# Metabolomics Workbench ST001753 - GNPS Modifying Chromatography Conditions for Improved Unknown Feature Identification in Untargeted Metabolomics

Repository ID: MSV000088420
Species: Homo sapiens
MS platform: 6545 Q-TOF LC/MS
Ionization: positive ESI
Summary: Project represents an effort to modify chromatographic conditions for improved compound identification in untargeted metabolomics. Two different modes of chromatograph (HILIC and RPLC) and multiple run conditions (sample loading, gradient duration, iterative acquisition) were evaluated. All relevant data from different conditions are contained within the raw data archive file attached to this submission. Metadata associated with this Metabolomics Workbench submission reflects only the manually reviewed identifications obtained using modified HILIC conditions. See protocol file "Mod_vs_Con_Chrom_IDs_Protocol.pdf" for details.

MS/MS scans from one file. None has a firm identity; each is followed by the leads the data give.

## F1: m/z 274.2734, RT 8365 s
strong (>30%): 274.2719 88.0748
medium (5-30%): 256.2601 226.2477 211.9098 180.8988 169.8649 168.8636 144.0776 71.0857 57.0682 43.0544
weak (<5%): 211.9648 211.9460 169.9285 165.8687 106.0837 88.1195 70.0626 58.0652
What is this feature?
The ion is C16H36NO2+.

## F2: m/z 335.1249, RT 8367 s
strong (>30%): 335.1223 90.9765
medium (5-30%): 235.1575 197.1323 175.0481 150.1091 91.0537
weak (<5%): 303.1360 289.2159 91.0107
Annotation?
Best ion formula, uncertain: C19H20NaO4+.

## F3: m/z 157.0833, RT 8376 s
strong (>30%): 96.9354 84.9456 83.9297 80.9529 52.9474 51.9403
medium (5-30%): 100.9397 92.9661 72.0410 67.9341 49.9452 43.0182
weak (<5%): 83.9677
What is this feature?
Reads as inorganic or metal-containing ion.

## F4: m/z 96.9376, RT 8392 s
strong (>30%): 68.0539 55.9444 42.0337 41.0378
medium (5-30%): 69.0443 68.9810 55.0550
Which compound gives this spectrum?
Not annotated.

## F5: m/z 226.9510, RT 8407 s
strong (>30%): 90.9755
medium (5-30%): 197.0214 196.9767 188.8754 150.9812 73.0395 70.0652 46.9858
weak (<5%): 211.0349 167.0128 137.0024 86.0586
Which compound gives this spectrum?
No annotation.

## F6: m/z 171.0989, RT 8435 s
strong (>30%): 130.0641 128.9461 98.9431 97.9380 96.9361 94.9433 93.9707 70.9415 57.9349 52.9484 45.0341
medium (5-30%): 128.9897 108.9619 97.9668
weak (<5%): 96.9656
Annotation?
By mass alone: 45.0341 C2H5O+.

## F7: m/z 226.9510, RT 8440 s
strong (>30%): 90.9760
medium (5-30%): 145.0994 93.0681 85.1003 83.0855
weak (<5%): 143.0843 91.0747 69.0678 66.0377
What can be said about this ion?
Not annotated.

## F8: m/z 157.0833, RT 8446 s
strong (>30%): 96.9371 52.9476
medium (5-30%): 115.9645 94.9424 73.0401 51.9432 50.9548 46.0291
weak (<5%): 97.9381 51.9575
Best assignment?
Reads as inorganic or metal-containing ion.

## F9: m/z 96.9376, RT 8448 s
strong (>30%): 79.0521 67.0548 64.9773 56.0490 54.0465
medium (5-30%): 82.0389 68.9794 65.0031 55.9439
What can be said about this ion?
Not annotated.

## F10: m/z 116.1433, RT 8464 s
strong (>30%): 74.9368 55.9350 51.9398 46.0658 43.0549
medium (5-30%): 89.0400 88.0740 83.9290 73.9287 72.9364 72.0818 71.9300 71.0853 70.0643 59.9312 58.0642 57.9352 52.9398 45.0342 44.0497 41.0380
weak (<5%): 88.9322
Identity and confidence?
Likely formula C7H17N ([M+H]+, ion C7H18N+). Much of the strong signal is not assigned to this ion.

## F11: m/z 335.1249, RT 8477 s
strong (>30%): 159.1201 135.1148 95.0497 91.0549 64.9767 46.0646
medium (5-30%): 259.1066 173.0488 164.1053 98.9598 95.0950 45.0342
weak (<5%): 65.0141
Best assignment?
By mass alone: 95.0497 C6H7O+, 91.0549 C7H7+, 46.0646 C2H8N+, 45.0342 C2H5O+. Commonly read as 91.0549 (benzyl or tropylium), though other structures fit.

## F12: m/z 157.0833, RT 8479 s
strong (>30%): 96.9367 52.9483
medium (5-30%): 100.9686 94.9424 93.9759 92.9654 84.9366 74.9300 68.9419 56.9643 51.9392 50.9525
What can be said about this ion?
Reads as inorganic or metal-containing ion.

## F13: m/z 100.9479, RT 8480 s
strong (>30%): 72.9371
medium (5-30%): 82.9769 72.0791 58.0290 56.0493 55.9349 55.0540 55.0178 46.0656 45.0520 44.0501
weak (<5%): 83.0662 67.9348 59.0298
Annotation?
Reads as inorganic or metal-containing ion.

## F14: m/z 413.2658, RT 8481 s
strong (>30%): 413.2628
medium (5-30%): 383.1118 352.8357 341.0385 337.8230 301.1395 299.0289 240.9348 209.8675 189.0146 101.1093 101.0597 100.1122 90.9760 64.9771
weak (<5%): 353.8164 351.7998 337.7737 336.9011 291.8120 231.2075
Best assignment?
Best ion formula, uncertain: C24H38NaO4+.

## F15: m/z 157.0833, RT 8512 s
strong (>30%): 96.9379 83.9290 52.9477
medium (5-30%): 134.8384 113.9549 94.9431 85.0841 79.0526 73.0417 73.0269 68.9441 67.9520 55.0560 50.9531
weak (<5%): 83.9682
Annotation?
Reads as inorganic or metal-containing ion.

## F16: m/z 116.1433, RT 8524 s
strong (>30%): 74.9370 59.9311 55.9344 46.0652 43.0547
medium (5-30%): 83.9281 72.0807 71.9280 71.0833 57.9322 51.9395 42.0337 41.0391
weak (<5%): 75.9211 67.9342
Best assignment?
Likely formula C7H17N ([M+H]+, ion C7H18N+). Much of the strong signal is not assigned to this ion.

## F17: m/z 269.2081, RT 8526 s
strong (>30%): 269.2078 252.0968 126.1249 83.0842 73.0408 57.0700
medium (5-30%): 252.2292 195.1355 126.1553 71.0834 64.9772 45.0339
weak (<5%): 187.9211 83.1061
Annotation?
Best ion formula, uncertain: C14H30NaO3+. Much of the strong signal is not assigned to this ion.

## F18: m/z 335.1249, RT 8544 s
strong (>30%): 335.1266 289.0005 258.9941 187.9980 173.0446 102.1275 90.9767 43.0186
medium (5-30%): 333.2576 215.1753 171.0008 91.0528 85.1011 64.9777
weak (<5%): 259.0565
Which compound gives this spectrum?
Best ion formula, uncertain: C19H20NaO4+.

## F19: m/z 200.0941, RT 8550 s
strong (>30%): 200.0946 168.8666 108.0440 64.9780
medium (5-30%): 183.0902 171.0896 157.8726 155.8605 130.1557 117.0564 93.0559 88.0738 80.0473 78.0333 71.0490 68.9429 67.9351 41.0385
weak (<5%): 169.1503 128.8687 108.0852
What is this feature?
By mass alone: 78.0333 C5H4N+, 41.0385 C3H5+.
